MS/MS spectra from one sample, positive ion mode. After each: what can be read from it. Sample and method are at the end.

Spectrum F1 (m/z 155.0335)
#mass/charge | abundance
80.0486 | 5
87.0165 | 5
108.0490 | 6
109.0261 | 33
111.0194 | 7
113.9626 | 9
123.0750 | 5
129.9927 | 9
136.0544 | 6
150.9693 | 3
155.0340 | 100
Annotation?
C7H7O4+; most likely C7H6O4 as [M+H]+. No structure assigned. RT = 0.6 min

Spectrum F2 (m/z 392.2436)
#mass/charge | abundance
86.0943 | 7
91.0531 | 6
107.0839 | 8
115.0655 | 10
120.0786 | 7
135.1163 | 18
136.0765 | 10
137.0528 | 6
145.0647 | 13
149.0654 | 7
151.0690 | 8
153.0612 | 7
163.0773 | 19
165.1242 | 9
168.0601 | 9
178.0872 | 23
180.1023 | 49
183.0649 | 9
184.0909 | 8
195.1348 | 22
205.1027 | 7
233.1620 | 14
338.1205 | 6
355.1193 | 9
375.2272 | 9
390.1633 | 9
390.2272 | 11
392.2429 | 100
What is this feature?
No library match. No confident formula. Small ions: 135.1163 C10H15+, 91.0531 C7H7+. RT = 2.8 min

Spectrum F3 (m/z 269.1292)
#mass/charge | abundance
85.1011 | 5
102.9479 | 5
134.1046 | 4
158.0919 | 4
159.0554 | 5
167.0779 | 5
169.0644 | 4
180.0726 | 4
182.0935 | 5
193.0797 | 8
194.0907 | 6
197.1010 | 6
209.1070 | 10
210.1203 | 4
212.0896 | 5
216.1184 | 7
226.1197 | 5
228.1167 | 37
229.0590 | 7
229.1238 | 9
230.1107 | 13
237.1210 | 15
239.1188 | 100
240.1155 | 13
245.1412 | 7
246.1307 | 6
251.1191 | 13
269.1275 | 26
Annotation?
The ion is C16H17N2O2+. This scan alone may not settle the call. RT = 5.6 min

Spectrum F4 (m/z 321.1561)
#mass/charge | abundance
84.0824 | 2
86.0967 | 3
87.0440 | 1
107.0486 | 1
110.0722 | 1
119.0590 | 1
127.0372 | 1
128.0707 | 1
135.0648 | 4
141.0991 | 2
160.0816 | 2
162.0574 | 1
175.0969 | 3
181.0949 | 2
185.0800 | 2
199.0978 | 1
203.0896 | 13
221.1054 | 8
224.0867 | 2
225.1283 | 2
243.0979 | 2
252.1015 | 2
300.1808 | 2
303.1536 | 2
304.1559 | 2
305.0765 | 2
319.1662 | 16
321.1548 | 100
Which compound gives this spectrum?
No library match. No confident formula. Neutral losses: C6H10O4 to 175.0969. Small ions: 128.0707 C6H10NO2+, 119.0590 C7H7N2+, 87.0440 C4H7O2+, 86.0967 C5H12N+. RT = 2.3 min

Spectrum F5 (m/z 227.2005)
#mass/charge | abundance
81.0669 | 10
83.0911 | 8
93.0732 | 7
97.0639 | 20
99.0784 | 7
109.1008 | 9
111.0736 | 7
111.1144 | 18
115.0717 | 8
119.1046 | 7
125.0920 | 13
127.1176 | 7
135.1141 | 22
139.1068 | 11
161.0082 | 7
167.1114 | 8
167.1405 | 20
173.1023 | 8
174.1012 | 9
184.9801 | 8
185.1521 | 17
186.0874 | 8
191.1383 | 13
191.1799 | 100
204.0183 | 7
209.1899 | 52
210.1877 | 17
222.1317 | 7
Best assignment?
The ion is C14H27O2+. This scan alone may not settle the call. RT = 4.2 min

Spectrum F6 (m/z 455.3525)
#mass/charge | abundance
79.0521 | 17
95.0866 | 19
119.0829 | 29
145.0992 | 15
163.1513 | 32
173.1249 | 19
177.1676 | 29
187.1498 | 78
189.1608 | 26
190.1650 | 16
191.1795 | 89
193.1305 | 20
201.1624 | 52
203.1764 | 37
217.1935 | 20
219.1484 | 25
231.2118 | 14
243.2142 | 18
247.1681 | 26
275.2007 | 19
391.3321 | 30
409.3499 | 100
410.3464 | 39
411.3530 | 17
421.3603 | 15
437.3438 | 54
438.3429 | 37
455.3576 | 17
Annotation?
The ion is C30H47O3+. RT = 5.9 min

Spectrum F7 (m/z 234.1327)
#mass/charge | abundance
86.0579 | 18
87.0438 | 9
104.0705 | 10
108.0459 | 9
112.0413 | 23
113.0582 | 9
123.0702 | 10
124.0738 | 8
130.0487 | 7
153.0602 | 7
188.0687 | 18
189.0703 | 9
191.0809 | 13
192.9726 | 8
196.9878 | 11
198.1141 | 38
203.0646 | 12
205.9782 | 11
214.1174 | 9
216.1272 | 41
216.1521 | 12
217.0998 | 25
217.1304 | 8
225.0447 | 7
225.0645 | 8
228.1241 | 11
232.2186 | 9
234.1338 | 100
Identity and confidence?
Best ion formula, uncertain: C10H20NO5+. RT = 1.1 min

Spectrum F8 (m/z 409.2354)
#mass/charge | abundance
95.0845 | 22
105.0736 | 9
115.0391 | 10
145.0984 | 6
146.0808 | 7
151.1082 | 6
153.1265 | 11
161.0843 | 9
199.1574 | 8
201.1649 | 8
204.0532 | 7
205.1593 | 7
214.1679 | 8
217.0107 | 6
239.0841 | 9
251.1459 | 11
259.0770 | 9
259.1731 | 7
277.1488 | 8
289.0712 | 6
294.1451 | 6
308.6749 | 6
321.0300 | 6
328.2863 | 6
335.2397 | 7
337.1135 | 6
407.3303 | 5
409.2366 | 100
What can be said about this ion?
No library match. No confident formula. Small ions: 146.0808 C6H12NO3+, 115.0391 C5H7O3+, 95.0845 C7H11+. RT = 3.6 min

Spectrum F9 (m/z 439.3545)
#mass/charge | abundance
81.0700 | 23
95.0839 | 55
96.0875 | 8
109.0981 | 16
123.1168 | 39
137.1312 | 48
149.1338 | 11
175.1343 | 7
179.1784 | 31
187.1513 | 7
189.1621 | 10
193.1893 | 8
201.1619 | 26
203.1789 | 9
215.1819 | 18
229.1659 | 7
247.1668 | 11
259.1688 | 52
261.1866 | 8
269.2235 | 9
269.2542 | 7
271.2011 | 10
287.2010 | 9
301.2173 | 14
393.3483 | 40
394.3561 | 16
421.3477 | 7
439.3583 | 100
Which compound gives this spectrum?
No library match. No confident formula. Neutral losses: CH2O2 to 393.3483. Small ions: 137.1312 C10H17+, 123.1168 C9H15+, 81.0700 C6H9+. RT = 6.2 min

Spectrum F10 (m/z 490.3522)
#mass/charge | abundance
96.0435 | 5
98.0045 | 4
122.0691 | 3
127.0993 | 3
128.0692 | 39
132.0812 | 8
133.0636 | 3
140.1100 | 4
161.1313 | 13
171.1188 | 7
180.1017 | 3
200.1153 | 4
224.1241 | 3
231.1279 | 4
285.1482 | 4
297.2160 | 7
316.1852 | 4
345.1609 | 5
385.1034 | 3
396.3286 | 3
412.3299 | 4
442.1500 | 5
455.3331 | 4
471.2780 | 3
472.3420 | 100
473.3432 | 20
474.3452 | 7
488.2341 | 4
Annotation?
Best ion formula, uncertain: C29H48NO5+. Confidence 0.68. RT = 2.9 min.
Peak formulas, by exact mass: m/z 96.0435 C5H6NO+ | m/z 128.0692 C6H10NO2+ | m/z 161.1313 C12H17+ | m/z 472.3420 C29H46NO4+ loss of H2O

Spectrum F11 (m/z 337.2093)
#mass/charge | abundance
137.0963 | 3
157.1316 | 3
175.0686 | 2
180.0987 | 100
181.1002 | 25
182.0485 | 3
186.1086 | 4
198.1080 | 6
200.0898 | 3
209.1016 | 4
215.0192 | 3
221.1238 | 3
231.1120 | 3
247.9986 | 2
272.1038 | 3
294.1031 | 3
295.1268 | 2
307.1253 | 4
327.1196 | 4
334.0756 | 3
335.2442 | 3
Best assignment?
Best ion formula, uncertain: C16H30N2NaO4+. Confidence 0.60. RT = 2.1 min.
Peak formulas, by exact mass: m/z 180.0987 C8H15NNaO2+ | m/z 186.1086 C7H17NNaO3+ | m/z 198.1080 C8H17NNaO3+

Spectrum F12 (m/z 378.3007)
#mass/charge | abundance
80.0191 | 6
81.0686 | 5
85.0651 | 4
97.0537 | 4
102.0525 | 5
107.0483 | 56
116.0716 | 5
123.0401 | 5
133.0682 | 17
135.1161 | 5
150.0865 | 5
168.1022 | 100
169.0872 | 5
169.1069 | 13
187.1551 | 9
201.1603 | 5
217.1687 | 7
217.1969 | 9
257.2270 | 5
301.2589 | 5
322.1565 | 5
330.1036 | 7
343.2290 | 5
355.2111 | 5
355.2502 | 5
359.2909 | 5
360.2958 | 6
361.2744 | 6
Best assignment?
The ion is C23H40NO3+. RT = 5.1 min

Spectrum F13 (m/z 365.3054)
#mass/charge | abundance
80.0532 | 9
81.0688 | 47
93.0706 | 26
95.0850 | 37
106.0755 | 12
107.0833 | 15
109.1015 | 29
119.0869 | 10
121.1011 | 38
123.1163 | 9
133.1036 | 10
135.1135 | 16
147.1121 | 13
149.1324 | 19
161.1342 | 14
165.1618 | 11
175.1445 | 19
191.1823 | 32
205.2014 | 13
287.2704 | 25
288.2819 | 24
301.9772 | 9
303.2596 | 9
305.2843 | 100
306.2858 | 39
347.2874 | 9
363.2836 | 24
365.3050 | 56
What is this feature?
The ion is C23H41O3+. This scan alone may not settle the call. Confidence 0.98. RT = 6.5 min.
Peak formulas, by exact mass: m/z 81.0688 C6H9+ | m/z 95.0850 C7H11+ | m/z 109.1015 C8H13+ | m/z 121.1011 C9H13+ | m/z 123.1163 C9H15+ | m/z 149.1324 C11H17+ | m/z 287.2704 C21H35+ loss of C2H6O3 | m/z 305.2843 C21H37O+ loss of C2H4O2 | m/z 365.3050 C23H41O3+ precursor

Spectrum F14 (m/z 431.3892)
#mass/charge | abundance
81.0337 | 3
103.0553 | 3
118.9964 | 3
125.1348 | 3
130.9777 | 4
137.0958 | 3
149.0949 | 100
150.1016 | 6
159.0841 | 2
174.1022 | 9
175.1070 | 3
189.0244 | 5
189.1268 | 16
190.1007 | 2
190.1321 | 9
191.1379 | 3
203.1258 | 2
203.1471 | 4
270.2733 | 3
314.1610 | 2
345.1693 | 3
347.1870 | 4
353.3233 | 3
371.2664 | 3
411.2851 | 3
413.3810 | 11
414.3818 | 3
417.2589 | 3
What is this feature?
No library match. Tentative formulas, best first: C29H51O2+ (43% of fragment height). The first would be C29H50O2 as [M+H]+. Under C29H51O2+: assigned ions: 189.1268 C13H17O+, 149.0949 C10H13O+. RT = 6.4 min

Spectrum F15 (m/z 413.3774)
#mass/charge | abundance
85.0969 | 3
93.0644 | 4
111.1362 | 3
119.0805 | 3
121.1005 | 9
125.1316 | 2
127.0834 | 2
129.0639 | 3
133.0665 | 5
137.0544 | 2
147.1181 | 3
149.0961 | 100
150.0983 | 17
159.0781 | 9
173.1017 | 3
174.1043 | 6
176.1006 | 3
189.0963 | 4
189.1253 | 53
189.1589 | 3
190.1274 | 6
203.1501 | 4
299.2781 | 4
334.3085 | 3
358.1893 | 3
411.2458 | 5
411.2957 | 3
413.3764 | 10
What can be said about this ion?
Best ion formula, uncertain: C29H49O+. Likely class: Prenol lipids. Confidence 0.77. RT = 6.4 min.
Peak formulas, by exact mass: m/z 121.1005 C9H13+ | m/z 149.0961 C10H13O+ | m/z 413.3764 C29H49O+ precursor

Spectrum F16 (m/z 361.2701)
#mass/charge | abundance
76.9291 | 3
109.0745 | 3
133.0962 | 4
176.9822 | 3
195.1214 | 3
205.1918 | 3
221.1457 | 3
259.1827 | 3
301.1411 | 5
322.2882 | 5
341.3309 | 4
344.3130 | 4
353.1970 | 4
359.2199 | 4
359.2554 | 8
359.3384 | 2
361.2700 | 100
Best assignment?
Best ion formula, uncertain: C21H38NaO3+. This ion alone may not settle the call. RT = 5.9 min

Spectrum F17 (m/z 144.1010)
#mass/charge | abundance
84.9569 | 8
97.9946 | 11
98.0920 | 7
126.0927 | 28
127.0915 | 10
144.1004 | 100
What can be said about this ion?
The ion is C7H14NO2+. RT = 0.7 min

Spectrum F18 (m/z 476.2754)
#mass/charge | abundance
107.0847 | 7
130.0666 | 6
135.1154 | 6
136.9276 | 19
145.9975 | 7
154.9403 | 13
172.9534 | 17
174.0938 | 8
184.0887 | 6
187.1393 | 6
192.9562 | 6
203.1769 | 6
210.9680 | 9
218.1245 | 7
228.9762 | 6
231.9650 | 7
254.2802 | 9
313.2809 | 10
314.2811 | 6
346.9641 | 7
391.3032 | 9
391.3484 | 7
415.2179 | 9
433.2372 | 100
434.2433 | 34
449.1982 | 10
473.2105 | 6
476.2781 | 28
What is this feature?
Best ion formula, uncertain: C21H44NNaO7P+. Some main peaks are unassigned, so the spectrum may be mixed. RT = 4.7 min

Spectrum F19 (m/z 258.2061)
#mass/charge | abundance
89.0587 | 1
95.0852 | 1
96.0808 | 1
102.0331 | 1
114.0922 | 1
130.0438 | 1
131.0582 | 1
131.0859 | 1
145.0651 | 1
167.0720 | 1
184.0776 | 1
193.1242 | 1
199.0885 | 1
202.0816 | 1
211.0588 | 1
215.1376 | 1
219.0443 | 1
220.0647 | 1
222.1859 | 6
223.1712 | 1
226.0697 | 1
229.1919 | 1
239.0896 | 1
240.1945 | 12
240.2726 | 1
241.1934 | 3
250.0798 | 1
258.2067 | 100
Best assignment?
C14H28NO3+; most likely C14H27NO3 as [M+H]+. No structure assigned. Confidence 0.76. RT = 2.5 min.
Peak formulas, by exact mass: m/z 95.0852 C7H11+ | m/z 96.0808 C6H10N+ | m/z 131.0859 C10H11+ | m/z 240.1945 C14H26NO2+ loss of H2O | m/z 258.2067 C14H28NO3+ precursor

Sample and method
Organism: Homo sapiens
Mass spectrometer: maXis
This injection: clinical group: healthy; method: reverse phase C18, ESI positive, maXis II; material: feces; extract: methanol-water (1:1)
Project: twin study
Tags: fecal, NAFLD, twins
